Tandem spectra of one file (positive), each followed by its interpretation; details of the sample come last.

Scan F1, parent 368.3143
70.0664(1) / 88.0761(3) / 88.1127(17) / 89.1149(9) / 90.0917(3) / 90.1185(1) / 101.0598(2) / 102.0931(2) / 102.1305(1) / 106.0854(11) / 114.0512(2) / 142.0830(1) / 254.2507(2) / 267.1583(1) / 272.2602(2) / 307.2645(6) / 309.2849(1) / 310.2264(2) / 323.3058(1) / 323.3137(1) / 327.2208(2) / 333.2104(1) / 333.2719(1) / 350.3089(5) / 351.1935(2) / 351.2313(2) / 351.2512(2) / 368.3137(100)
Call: Tentative composition C22H42NO3+. (p = 0.82). RT = 1.9 min.
Fragment ions: m/z 88.0761 C4H10NO+; m/z 88.1127 C5H14N+; m/z 90.0917 C4H12NO+; m/z 101.0598 C5H9O2+; m/z 106.0854 C4H12NO2+; m/z 307.2645 C20H35O2+ (loss of C2H7NO); m/z 368.3137 C22H42NO3+ (precursor)

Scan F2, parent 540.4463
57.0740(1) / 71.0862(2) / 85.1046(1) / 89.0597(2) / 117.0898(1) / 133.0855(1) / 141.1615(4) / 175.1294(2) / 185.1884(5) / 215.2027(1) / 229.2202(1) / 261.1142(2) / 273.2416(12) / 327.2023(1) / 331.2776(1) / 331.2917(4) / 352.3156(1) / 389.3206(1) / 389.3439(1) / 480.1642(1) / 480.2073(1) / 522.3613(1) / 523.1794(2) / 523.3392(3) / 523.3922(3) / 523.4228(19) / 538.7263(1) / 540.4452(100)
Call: Tentative composition C28H62NO8+. The call may need more than this one scan. (p = 0.57). RT = 2.1 min.
Candidates for C28H58O8 [M+NH4]+, with the chance of each: CCCCCCCCCCCCCCOCCOCCOCCOCCOCCOCCOCCO, p=0.24; none of these, p=0.76
Fragment ions: m/z 71.0862 C5H11+; m/z 117.0898 C6H13O2+; m/z 185.1884 C12H25O+; m/z 273.2416 C16H33O3+; m/z 523.4228 C28H59O8+ (loss of NH3); m/z 540.4452 C28H62NO8+ (precursor)

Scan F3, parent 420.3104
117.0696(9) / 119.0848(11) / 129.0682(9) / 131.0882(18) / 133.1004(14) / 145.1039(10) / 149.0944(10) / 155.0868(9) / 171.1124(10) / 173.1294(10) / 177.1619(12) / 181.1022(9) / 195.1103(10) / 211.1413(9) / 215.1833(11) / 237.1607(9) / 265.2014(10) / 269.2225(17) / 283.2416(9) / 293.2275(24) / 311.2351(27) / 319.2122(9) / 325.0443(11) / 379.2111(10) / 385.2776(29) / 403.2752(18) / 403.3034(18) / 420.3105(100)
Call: Tentative composition C25H42NO4+. RT = 2.1 min

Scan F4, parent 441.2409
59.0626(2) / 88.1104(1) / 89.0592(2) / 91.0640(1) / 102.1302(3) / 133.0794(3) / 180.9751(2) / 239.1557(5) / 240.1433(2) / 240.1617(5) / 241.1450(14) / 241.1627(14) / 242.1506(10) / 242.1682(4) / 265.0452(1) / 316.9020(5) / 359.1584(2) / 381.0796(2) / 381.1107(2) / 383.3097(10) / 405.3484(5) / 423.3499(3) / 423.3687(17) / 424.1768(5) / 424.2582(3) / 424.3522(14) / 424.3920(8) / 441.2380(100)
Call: Tentative composition C25H38KO4+. This ion alone may not settle the call. RT = 2.1 min

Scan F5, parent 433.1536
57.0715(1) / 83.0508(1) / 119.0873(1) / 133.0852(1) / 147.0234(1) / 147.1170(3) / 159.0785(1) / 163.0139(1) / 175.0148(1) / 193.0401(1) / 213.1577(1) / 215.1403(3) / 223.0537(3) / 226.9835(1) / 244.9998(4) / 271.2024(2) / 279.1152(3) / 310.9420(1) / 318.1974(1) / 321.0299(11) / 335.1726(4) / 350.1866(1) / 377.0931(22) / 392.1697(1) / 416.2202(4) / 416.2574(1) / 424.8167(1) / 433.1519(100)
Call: Mass differences fit C4H8 to 377.0931. Low-mass fragments fit 147.1170 C11H15+. RT = 2.2 min

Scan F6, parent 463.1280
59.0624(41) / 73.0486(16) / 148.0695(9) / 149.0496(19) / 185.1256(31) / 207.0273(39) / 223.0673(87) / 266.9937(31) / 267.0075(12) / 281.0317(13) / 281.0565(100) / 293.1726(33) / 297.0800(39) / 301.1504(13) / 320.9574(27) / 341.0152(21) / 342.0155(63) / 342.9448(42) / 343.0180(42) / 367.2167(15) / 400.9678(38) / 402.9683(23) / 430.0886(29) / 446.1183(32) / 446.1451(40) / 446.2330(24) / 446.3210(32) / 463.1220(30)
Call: Likely siloxane background ion. This scan alone may not settle the call. (p = 0.93). RT = 2.2 min

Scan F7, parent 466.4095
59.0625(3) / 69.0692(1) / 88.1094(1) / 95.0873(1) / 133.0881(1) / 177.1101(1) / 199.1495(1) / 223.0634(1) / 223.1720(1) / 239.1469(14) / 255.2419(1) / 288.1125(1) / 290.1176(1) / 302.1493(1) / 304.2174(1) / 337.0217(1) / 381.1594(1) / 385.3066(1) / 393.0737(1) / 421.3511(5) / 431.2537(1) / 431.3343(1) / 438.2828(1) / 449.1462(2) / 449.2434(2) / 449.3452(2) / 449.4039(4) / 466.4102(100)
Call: Mass differences fit C2H7N to 421.3511. Low-mass fragments fit 69.0692 C5H9+. RT = 2.2 min

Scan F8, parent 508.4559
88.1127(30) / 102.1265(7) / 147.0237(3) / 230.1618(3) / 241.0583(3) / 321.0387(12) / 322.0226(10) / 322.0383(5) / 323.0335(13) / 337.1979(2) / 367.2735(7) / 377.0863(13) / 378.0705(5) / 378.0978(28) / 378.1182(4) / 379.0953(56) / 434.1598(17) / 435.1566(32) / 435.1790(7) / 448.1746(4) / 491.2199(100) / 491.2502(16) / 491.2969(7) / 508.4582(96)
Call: Low-mass fragments fit 102.1265 C6H16N+, 88.1127 C5H14N+. RT = 2.2 min

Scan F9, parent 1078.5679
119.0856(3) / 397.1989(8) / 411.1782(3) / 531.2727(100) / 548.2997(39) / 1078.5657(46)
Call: Tentative composition C66H80NO12+. This ion alone may not settle the call. Much of the strong signal is not assigned to this ion. RT = 2.2 min

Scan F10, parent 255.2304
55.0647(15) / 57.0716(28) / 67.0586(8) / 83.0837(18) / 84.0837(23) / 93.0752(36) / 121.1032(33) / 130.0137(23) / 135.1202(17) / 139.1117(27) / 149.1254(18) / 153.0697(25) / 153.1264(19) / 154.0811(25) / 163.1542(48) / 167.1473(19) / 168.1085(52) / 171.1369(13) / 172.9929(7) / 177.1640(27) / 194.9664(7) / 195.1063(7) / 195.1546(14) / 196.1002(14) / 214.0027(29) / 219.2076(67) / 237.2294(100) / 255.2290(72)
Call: The ion is C16H31O2+. This scan alone may not settle the call. RT = 2.2 min

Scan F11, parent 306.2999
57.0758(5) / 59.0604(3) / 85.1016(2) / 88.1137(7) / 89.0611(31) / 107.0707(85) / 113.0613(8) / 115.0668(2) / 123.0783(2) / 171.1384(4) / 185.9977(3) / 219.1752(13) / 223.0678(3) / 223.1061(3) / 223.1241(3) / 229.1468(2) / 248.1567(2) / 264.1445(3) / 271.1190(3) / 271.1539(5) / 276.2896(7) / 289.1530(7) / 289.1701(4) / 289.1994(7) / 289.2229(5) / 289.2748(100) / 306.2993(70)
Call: Mass differences fit NH3 to 289.2748. Low-mass fragments fit 107.0707 C4H11O3+. RT = 2.4 min

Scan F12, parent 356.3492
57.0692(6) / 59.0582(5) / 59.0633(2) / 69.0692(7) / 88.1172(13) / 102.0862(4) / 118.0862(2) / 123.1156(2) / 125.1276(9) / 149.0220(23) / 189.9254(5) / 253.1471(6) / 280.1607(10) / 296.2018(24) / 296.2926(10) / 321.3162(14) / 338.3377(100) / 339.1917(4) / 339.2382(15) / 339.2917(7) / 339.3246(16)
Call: Mass differences fit H2O to 338.3377. Low-mass fragments fit 69.0692 C5H9+, 57.0692 C4H9+. RT = 2.4 min

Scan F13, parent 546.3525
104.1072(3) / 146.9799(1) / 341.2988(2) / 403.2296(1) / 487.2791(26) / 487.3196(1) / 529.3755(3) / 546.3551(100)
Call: A weak lead: LPC 18:0, C26H54NO7P, [M+Na]+. (p = 0.69). RT = 2.4 min.
Fragment ions: m/z 104.1072 C5H14NO+; m/z 487.2791 C23H45NaO7P+ (loss of C3H9N); m/z 546.3551 C26H54NNaO7P+ (precursor)

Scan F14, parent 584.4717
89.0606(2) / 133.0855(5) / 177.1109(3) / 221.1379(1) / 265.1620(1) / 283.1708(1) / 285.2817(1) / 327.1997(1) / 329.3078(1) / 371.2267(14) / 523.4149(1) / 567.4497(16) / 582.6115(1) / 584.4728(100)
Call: Likely formula C30H62O9 ([M+NH4]+, ion C30H66NO9+). (p = 0.80). RT = 2.4 min.
Candidates for C30H62O9 [M+NH4]+, with the chance of each: CCCCCCCCCCCCCCOCCOCCOCCOCCOCCOCCOCCOCCO, p=0.43; CCCCCCCCCCCCC(C)OCCOCCOCCOCCOCCOCCOCCOCCO (in silico), p=0.05; none of these, p=0.52
Fragment ions: m/z 89.0606 C4H9O2+; m/z 133.0855 C6H13O3+; m/z 177.1109 C8H17O4+; m/z 221.1379 C10H21O5+; m/z 327.1997 C14H31O8+; m/z 371.2267 C16H35O9+; m/z 567.4497 C30H63O9+ (loss of NH3); m/z 584.4728 C30H66NO9+ (precursor)

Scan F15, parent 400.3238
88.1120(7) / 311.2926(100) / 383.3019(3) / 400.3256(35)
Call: Tentative composition C23H46NO2S+. (p = 0.55). RT = 2.5 min.
Fragment ions: m/z 88.1120 C5H14N+; m/z 311.2926 C20H39O2+ (loss of C3H7NS); m/z 400.3256 C23H46NO2S+ (precursor)

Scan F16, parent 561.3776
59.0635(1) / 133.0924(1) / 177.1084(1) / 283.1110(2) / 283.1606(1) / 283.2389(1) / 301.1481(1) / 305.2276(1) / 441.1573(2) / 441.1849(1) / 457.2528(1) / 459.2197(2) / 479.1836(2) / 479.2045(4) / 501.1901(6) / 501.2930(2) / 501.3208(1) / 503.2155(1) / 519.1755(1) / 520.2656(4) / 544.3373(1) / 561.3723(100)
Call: Tentative composition C28H58KO8+. This ion alone may not settle the call. RT = 2.5 min

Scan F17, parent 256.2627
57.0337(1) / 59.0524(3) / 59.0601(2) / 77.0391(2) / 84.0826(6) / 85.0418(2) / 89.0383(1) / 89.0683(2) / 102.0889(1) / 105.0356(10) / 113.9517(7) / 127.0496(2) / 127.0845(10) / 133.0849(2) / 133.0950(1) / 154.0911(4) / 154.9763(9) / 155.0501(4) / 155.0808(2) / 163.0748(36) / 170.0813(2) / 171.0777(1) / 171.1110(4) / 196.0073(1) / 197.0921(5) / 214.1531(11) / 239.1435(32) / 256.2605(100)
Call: Unassigned. RT = 2.5 min

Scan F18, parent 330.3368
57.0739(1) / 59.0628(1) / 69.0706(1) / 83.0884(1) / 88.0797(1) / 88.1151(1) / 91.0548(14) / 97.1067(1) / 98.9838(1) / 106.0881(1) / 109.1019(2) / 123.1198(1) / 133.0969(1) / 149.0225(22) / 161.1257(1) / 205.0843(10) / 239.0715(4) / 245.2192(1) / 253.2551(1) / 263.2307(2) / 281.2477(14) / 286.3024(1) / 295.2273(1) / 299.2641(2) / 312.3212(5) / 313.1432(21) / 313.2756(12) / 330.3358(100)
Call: Tentative composition C20H44NO2+. RT = 2.6 min

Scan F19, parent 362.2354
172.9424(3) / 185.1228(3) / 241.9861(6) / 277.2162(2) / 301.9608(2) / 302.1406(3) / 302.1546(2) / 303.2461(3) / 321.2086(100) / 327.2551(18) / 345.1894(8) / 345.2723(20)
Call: Candidate ion formulas, none certain: C18H36NO4S+ (score 0.15, explains 41%). RT = 2.6 min

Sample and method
Source: Homo sapiens
Medium: delipidated serum DMEM
Material: cultured hepatoma cells
Treatment: oleic acid 200 uM
Strain: HuH-7 Lok
Time: 24 h
Method: positive mode QTOF lipidomics
Genotype: empty vector control
Data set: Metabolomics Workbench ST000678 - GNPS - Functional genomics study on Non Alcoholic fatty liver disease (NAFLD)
